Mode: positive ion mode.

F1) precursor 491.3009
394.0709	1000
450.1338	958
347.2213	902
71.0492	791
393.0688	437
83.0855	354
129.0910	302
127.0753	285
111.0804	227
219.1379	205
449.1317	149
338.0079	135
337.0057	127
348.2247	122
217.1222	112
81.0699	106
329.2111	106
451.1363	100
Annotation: Tentative composition C28H43O7+. A better scan would help confirm this. RT = 4.8 min.
Assigned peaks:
  71.0492: C4H7O+
  81.0699: C6H9+
  83.0855: C6H11+
  111.0804: C7H11O+
  127.0753: C7H11O2+
  129.0910: C7H13O2+
  217.1222: C14H17O2+
  219.1379: C14H19O2+
  329.2111: C21H29O3+
  347.2213: C21H31O4+

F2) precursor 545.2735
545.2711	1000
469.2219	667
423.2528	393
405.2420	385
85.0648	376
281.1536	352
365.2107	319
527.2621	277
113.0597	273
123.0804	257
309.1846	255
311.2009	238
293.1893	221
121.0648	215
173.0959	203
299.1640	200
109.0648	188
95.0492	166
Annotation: Mass differences fit H2O to 527.2621, C6H12O6 to 365.2107. Formula candidates: C30H41O9+ (100% of fragment height); C22H45N2O11S+ (100% of fragment height). Under C30H41O9+: fragments: 527.2621 C30H39O8+, 469.2219 C27H33O7+, 423.2528 C27H35O4+, 405.2420 C27H33O3+, 365.2107 C24H29O3+, 311.2009 C21H27O2+, 309.1846 C21H25O2+, 299.1640 C19H23O3+, 293.1893 C21H25O+, 281.1536 C19H21O2+, 173.0959 C12H13O+, 123.0804 C8H11O+, 121.0648 C8H9O+, 113.0597 C6H9O2+, 109.0648 C7H9O+, 95.0492 C6H7O+, 85.0648 C5H9O+. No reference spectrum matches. RT = 4.8 min

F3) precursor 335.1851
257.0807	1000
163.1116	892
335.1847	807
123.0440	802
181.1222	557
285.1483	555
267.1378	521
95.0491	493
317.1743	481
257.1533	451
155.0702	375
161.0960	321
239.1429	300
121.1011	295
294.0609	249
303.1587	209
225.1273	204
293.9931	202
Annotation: Likely formula C19H26O5 ([M+H]+, ion C19H27O5+). RT = 4.8 min.
Assigned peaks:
  95.0491: C6H7O+
  121.1011: C9H13+
  123.0440: C7H7O2+
  155.0702: C8H11O3+
  161.0960: C11H13O+
  163.1116: C11H15O+
  181.1222: C11H17O2+
  225.1273: C16H17O+
  239.1429: C17H19O+ (C2H8O4 lost)
  257.1533: C17H21O2+ (C2H6O3 lost)
  267.1378: C18H19O2+ (CH8O3 lost)
  285.1483: C18H21O3+ (CH6O2 lost)
  303.1587: C18H23O4+ (CH4O lost)
  317.1743: C19H25O4+ (H2O lost)
  335.1847: C19H27O5+ precursor

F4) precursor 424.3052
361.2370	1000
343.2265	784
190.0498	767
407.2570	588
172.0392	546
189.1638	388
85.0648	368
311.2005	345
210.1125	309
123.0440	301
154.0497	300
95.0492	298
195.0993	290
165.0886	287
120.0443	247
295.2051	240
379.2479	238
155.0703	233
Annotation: Tentative composition C24H42NO5+. RT = 4.8 min.
Assigned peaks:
  85.0648: C5H9O+
  95.0492: C6H7O+
  123.0440: C7H7O2+
  154.0497: C7H8NO3+
  155.0703: C8H11O3+
  172.0392: C10H6NO2+
  189.1638: C14H21+
  190.0498: C10H8NO3+
  210.1125: C11H16NO3+
  295.2051: C21H27O+
  311.2005: C21H27O2+
  343.2265: C22H31O3+ (C2H11NO2 lost)
  361.2370: C22H33O4+ (C2H9NO lost)
  379.2479: C22H35O5+ (C2H7N lost)

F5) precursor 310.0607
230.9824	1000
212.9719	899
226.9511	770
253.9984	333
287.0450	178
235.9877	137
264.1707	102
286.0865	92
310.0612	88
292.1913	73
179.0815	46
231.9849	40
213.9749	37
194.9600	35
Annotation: Reads as inorganic or metal-containing ion. RT = 4.8 min

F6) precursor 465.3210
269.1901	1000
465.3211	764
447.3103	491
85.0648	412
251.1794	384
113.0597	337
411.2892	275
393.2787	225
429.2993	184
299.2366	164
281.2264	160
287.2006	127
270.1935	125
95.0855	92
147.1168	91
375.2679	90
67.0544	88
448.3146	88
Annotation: Likely formula C27H44O6 ([M+H]+, ion C27H45O6+). RT = 4.8 min.
Assigned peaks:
  67.0544: C5H7+
  85.0648: C5H9O+
  95.0855: C7H11+
  113.0597: C6H9O2+
  147.1168: C11H15+
  251.1794: C19H23+
  287.2006: C19H27O2+
  299.2366: C21H31O+
  375.2679: C27H35O+ (H10O5 lost)
  393.2787: C27H37O2+ (H8O4 lost)
  411.2892: C27H39O3+ (3 H2O lost)
  429.2993: C27H41O4+ (2 H2O lost)
  447.3103: C27H43O5+ (H2O lost)
  465.3211: C27H45O6+ precursor

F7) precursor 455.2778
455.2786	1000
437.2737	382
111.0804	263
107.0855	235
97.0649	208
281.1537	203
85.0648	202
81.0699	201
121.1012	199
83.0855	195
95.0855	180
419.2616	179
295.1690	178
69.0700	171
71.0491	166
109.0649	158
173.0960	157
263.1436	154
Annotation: The ion is C28H39O5+. RT = 4.8 min.
Assigned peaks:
  69.0700: C5H9+
  71.0491: C4H7O+
  81.0699: C6H9+
  83.0855: C6H11+
  85.0648: C5H9O+
  95.0855: C7H11+
  97.0649: C6H9O+
  107.0855: C8H11+
  109.0649: C7H9O+
  111.0804: C7H11O+
  121.1012: C9H13+
  173.0960: C12H13O+
  263.1436: C19H19O+
  281.1537: C19H21O2+
  295.1690: C20H23O2+
  455.2786: C28H39O5+ precursor

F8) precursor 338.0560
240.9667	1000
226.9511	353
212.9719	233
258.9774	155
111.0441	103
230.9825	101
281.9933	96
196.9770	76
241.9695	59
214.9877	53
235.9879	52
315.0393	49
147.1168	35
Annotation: Reads as inorganic or metal-containing ion. RT = 4.8 min

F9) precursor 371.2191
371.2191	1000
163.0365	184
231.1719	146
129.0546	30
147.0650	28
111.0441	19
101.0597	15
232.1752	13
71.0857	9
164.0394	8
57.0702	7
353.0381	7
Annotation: Likely formula C21H32O4 ([M+Na]+, ion C21H32NaO4+). RT = 4.8 min.
Ranked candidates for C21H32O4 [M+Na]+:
  ACTG toxin B, CC(C)=CCC=C(C)C1CCC(C)(O)C1CC1=C(O)CCC(O)C1=O (0.04)
  CC(C)=CCCC(C)C1(O)CCC2(C)OC3=C(CC21)C(=O)C(O)CC3 (0.04)
  Tricycloalternarene I, CC(C)=CCCC(C)(O)C1CCC2(C)OC3=C(CC12)C(=O)C(O)CC3 (0.04)
  none of these (0.88)
Assigned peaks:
  71.0857: C5H11+
  101.0597: C5H9O2+
  111.0441: C6H7O2+
  129.0546: C6H9O3+
  147.0650: C6H11O4+
  163.0365: C7H8NaO3+
  231.1719: C14H24NaO+
  371.2191: C21H32NaO4+ precursor

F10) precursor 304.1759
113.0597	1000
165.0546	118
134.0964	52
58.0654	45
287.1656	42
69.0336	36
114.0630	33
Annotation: Likely formula C14H22O6 ([M+NH4]+, ion C14H26NO6+). RT = 4.8 min.
Ranked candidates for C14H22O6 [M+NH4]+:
  C=C(C)C(=O)OCCOCCOCCOC(=O)C(=C)C (0.60)
  none of these (0.40)
Assigned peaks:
  113.0597: C6H9O2+
  165.0546: C9H9O3+

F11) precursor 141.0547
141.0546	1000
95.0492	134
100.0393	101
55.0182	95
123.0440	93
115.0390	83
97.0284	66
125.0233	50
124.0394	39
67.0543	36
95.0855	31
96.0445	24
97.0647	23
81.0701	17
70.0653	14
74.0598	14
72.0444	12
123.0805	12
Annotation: Mass differences fit H2O to 123.0440, CO2 to 97.0647, CH2O2 to 95.0492, C2H2O3 to 67.0543. Fragments with one fitting formula: 125.0233 C6H5O3+, 123.0440 C7H7O2+, 115.0390 C5H7O3+, 100.0393 C4H6NO2+, 97.0647 C6H9O+, 97.0284 C5H5O2+, 96.0445 C5H6NO+, 95.0492 C6H7O+, 81.0701 C6H9+, 72.0444 C3H6NO+, 67.0543 C5H7+, 55.0182 C3H3O+. No confident formula. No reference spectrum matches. RT = 4.8 min

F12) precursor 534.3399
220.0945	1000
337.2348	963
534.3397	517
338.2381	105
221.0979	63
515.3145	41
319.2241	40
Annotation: Likely formula C28H49NO7 ([M+Na]+, ion C28H49NNaO7+). RT = 4.9 min.
Assigned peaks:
  220.0945: C10H15NNaO3+
  319.2241: C18H32NaO3+
  337.2348: C18H34NaO4+
  534.3397: C28H49NNaO7+ precursor

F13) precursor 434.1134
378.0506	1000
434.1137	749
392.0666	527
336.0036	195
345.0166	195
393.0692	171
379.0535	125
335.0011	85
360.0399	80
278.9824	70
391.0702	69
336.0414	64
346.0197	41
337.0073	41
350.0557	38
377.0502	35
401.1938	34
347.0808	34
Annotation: Mass differences fit C3H6 to 392.0666, C4H8 to 378.0506. No confident formula. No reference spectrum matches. RT = 4.9 min

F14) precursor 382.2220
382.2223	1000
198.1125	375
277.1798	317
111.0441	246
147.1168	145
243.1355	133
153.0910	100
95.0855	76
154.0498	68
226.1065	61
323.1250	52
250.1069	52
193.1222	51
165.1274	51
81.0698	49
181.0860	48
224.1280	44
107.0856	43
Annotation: Tentative composition C20H32NO6+. A better scan would help confirm this. RT = 4.9 min.
Assigned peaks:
  81.0698: C6H9+
  95.0855: C7H11+
  107.0856: C8H11+
  111.0441: C6H7O2+
  147.1168: C11H15+
  153.0910: C9H13O2+
  154.0498: C7H8NO3+
  165.1274: C11H17O+
  181.0860: C10H13O3+
  193.1222: C12H17O2+
  198.1125: C10H16NO3+
  224.1280: C12H18NO3+
  226.1065: C11H16NO4+
  250.1069: C13H16NO4+
  277.1798: C17H25O3+
  382.2223: C20H32NO6+ precursor

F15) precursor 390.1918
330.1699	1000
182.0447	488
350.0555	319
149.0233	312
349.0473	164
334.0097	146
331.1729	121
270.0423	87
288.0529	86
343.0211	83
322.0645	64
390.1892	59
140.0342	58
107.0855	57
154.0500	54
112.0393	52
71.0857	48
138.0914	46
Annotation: Likely formula C21H27NO6 ([M+H]+, ion C21H28NO6+). RT = 4.9 min.
Assigned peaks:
  71.0857: C5H11+
  107.0855: C8H11+
  112.0393: C5H6NO2+
  138.0914: C8H12NO+
  140.0342: C6H6NO3+
  149.0233: C8H5O3+
  154.0500: C7H8NO3+
  182.0447: C8H8NO4+
  330.1699: C19H24NO4+ (C2H4O2 lost)
  390.1892: C21H28NO6+ precursor

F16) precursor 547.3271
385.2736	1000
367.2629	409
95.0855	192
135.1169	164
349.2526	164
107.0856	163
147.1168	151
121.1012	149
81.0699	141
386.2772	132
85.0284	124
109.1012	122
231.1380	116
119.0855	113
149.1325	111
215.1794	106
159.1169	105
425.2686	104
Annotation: Likely formula C31H46O8 ([M+H]+, ion C31H47O8+). RT = 4.9 min.
Assigned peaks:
  81.0699: C6H9+
  85.0284: C4H5O2+
  95.0855: C7H11+
  107.0856: C8H11+
  109.1012: C8H13+
  119.0855: C9H11+
  121.1012: C9H13+
  135.1169: C10H15+
  147.1168: C11H15+
  149.1325: C11H17+
  159.1169: C12H15+
  215.1794: C16H23+
  231.1380: C15H19O2+
  349.2526: C25H33O+
  367.2629: C25H35O2+
  385.2736: C25H37O3+
  425.2686: C27H37O4+

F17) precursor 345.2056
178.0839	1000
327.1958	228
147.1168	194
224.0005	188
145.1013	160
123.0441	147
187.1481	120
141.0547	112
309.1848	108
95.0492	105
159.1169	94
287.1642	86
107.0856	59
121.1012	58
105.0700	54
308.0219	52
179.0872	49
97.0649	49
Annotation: Likely formula C21H28O4 ([M+H]+, ion C21H29O4+). RT = 4.9 min

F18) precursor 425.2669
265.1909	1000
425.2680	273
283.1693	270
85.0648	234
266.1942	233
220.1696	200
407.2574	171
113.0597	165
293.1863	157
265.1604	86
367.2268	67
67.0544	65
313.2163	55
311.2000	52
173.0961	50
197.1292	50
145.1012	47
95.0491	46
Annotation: The ion is C27H37O4+. Some main peaks are unassigned, so the spectrum may be mixed. RT = 4.9 min

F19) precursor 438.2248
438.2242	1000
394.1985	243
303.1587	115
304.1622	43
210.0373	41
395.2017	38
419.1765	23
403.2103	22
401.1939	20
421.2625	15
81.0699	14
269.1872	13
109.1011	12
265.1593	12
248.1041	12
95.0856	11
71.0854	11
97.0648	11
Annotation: Likely formula C24H33NO5 ([M+Na]+, ion C24H33NNaO5+). A better scan would help confirm this. RT = 4.9 min.
Assigned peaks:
  71.0854: C5H11+
  81.0699: C6H9+
  95.0856: C7H11+
  97.0648: C6H9O+
  109.1011: C8H13+
  210.0373: C7H9NNaO5+
  248.1041: C15H15NNaO+
  265.1593: C19H21O+
  269.1872: C17H26NaO+
  303.1587: C18H23O4+
  394.1985: C22H29NNaO4+ (C2H4O lost)
  438.2242: C24H33NNaO5+ precursor

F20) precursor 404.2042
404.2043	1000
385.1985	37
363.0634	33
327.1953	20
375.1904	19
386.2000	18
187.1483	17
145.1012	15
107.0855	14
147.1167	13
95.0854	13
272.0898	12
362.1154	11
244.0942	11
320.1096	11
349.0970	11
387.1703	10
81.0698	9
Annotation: Tentative composition C20H31NNaO6+. This ion alone may not settle the call. RT = 4.9 min.
Assigned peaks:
  81.0698: C6H9+
  95.0854: C7H11+
  107.0855: C8H11+
  145.1012: C11H13+
  147.1167: C11H15+
  187.1483: C14H19+
  244.0942: C12H15NNaO3+
  272.0898: C13H15NNaO4+
  320.1096: C14H19NNaO6+ (C6H12 lost)
  404.2043: C20H31NNaO6+ precursor

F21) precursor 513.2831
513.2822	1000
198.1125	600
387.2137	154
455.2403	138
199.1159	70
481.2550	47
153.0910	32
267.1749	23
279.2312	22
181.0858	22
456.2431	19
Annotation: Likely formula C28H42O7 ([M+Na]+, ion C28H42NaO7+). RT = 4.9 min

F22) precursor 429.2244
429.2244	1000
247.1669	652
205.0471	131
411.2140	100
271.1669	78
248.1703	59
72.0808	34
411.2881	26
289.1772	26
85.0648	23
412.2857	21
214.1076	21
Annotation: Likely formula C23H34O6 ([M+Na]+, ion C23H34NaO6+). RT = 4.9 min.
Assigned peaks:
  205.0471: C9H10NaO4+
  247.1669: C14H24NaO2+
  271.1669: C16H24NaO2+
  411.2140: C23H32NaO5+ (H2O lost)
  429.2244: C23H34NaO6+ precursor

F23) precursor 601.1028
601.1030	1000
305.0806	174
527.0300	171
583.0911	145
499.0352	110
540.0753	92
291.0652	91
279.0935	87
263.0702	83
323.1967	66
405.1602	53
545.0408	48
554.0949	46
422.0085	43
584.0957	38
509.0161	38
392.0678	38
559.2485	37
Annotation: Mass differences fit H2O to 583.0911, C4H8 to 545.0408. Formula candidates: C29H21N4O9S+ (80% of fragment height). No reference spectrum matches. RT = 5.0 min

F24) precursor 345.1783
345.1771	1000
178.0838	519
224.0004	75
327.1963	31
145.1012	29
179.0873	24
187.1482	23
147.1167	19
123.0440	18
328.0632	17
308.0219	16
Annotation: Tentative composition C17H26N2NaO4+. This ion alone may not settle the call. RT = 5.0 min.
Assigned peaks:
  145.1012: C11H13+
  178.0838: C8H13NNaO2+
  187.1482: C14H19+
  345.1771: C17H26N2NaO4+ precursor

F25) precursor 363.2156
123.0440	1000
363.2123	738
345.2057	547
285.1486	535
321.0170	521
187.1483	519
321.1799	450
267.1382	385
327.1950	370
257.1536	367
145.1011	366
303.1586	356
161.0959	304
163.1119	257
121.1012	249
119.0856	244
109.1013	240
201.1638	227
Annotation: Mass differences fit H2O to 345.2057, 2 H2O to 327.1950, C6H10O5 to 201.1638. Formula candidates: C21H31O5+ (81% of fragment height). Under C21H31O5+: peaks explained: 345.2057 C21H29O4+, 327.1950 C21H27O3+, 303.1586 C18H23O4+, 285.1486 C18H21O3+, 267.1382 C18H19O2+, 257.1536 C17H21O2+, 201.1638 C15H21+, 187.1483 C14H19+, 163.1119 C11H15O+, 161.0959 C11H13O+, 145.1011 C11H13+, 123.0440 C7H7O2+, 121.1012 C9H13+, 119.0856 C9H11+, 109.1013 C8H13+. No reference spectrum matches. RT = 5.0 min

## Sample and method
Species: Alternaria
Mass spectrometer: Q Exactive
Sample: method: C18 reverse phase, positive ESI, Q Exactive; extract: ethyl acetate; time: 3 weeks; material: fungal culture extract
Project: Chemical and Genetic Fungal Diversity
Tags: LCMS, ALTERNARIA
Accession: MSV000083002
